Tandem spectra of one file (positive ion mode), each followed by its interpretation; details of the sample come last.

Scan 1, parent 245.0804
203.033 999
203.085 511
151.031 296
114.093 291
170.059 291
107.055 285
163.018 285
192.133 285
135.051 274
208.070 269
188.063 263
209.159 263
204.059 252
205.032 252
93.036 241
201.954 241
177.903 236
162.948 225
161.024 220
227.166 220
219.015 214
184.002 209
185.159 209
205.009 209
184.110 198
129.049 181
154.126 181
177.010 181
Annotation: Ion formula probably C12H14NaO4+. Much of the strong signal is not assigned to this ion. Retention time: 0.9 min.

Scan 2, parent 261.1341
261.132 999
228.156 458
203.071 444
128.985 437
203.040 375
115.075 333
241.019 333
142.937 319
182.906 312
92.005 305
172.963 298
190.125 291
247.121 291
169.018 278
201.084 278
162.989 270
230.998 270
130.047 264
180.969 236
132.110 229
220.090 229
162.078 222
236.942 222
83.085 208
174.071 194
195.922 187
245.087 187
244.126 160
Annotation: Mass differences fit C6H10O4 to 115.075. Low-mass fragments fit 83.085 C6H11+. No formula scored well. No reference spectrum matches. Retention time: 1.2 min.

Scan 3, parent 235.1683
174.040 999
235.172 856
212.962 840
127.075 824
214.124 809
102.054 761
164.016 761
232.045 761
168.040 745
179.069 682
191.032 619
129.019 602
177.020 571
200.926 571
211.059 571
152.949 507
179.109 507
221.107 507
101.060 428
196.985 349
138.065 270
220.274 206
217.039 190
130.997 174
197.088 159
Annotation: No formula scored well. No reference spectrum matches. Retention time: 2.2 min.

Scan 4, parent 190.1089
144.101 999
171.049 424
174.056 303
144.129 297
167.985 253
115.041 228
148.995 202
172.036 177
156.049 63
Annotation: Ion formula C8H16NO4+; adduct and structure open. Retention time: 2.3 min.

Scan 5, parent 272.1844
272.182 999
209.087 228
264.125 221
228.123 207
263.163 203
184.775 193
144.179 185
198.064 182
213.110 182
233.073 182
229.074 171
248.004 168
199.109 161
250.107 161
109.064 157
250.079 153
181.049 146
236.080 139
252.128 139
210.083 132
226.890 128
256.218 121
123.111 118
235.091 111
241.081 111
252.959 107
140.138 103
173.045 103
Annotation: Mass differences fit C3H9N to 213.110. No formula scored well. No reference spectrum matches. Retention time: 2.4 min.

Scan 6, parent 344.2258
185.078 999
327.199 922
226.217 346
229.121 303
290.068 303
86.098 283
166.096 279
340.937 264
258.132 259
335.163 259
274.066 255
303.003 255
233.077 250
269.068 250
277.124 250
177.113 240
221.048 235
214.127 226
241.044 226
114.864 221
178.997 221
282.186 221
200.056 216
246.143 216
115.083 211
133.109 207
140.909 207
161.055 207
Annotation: Ion formula probably C21H30NO3+. Much of the strong signal is not assigned to this ion. Retention time: 2.5 min.

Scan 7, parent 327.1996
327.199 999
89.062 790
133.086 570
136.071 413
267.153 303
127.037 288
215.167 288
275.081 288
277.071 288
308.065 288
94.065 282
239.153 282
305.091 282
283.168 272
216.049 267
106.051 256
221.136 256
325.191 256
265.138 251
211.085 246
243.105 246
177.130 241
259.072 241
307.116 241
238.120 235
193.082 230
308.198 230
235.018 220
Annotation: Low-mass fragments fit 106.051 C3H8NO3+, 94.065 C6H8N+. No formula scored well. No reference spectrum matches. Retention time: 2.5 min.

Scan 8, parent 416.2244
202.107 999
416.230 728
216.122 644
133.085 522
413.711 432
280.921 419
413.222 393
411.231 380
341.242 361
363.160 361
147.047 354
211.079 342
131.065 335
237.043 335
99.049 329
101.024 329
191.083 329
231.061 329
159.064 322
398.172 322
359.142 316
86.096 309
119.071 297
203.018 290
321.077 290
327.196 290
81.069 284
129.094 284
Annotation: Low-mass fragments fit 119.071 C5H11O3+, 101.024 C4H5O3+, 86.096 C5H12N+. Commonly read as 86.096 (leucine or isoleucine immonium), though other structures fit. No formula scored well. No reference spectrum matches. Retention time: 2.7 min.

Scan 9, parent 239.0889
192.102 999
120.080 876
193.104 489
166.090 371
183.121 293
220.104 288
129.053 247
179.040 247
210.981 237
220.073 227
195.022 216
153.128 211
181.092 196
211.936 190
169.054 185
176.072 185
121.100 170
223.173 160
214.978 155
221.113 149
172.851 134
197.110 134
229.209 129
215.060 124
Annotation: Low-mass fragments fit 120.080 C8H10N+. Commonly read as 120.080 (phenylalanine immonium), though other structures fit. No formula scored well. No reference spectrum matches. Retention time: 2.9 min.

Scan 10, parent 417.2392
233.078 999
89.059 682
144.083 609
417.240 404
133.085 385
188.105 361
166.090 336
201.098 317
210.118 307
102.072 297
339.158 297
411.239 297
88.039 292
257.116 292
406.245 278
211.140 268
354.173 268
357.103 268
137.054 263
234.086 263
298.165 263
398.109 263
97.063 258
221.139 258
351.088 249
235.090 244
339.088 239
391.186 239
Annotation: Low-mass fragments fit 89.059 C4H9O2+, 88.039 C3H6NO2+. Commonly read as 89.059 (polyethylene glycol unit), though other structures fit. No formula scored well. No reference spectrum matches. Retention time: 3.4 min.

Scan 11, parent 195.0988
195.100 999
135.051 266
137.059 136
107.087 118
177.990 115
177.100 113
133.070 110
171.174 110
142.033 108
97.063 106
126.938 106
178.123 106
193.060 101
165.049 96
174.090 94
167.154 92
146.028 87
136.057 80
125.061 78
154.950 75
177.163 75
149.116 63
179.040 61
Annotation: No formula scored well. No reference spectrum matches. Retention time: 3.5 min.

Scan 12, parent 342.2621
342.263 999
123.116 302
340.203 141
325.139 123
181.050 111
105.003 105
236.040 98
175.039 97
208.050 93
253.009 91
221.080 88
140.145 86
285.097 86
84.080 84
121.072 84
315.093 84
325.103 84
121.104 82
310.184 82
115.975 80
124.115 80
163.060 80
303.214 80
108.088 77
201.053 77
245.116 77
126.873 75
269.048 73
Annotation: Low-mass fragments fit 123.116 C9H15+. No formula scored well. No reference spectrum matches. Retention time: 3.7 min.

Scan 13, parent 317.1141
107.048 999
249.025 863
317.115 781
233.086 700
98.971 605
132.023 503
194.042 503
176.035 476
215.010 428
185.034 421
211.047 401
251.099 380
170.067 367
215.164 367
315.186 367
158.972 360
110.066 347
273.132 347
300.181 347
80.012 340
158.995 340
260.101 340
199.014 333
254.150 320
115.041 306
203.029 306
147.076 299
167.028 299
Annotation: Low-mass fragments fit 147.076 C5H11N2O3+. No formula scored well. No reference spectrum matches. Retention time: 3.7 min.

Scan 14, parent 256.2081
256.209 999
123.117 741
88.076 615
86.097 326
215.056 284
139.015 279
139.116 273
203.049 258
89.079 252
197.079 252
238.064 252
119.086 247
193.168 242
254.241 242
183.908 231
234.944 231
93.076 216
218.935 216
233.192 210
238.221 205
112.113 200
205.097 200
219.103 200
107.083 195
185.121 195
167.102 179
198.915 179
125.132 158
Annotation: Low-mass fragments fit 125.132 C9H17+, 123.117 C9H15+, 119.086 C9H11+, 86.097 C5H12N+. Commonly read as 86.097 (leucine or isoleucine immonium), though other structures fit. No formula scored well. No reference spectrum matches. Retention time: 3.7 min.

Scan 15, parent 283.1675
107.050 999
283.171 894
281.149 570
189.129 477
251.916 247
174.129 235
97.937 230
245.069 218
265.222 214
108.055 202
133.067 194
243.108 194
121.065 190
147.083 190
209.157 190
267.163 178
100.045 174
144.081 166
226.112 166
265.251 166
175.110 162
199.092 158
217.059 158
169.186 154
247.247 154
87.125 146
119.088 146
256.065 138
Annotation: Low-mass fragments fit 107.050 C7H7O+. No formula scored well. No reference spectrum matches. Retention time: 3.7 min.

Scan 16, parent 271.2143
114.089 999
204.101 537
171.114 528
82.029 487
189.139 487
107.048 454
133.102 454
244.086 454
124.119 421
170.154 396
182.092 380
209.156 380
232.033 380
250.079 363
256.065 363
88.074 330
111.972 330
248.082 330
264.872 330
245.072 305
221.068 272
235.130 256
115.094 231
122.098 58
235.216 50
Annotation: Low-mass fragments fit 133.102 C10H13+, 82.029 C4H4NO+. No formula scored well. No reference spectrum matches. Retention time: 3.8 min.

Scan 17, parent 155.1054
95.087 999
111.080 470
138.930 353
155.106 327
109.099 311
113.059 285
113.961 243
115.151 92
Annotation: Likely formula C7H16O2 ([M+Na]+, ion C7H16NaO2+). Retention time: 3.9 min.

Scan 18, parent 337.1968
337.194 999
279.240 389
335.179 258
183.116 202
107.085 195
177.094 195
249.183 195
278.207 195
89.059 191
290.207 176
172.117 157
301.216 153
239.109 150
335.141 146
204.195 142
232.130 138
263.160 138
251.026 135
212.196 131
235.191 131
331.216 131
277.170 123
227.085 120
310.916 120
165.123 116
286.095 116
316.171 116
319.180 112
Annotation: Mass differences fit HCl to 301.216. Low-mass fragments fit 107.085 C8H11+, 89.059 C4H9O2+. Commonly read as 89.059 (polyethylene glycol unit), though other structures fit. No formula scored well. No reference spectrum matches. Retention time: 4.1 min.

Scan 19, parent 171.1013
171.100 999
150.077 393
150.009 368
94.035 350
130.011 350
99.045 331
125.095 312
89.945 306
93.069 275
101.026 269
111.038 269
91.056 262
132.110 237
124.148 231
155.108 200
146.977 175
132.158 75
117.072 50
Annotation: Mass differences fit CH2O2 to 125.095. Low-mass fragments fit 99.045 C5H7O2+. No formula scored well. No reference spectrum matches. Retention time: 4.1 min.

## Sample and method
Organism: Homo sapiens
Acquired on: maXis
Study design: Skin molecules were sampled by swabbing the hands of volunteers and their mobile phones to test whether traces of a person can be detected on objects. Runs cover several hand samples per volunteer plus one phone sample.
Material: hand skin swab
Method: C18 reverse phase, ESI positive, maXis
Extract: ethanol-water (1:1)
Clinical group: healthy
Dataset: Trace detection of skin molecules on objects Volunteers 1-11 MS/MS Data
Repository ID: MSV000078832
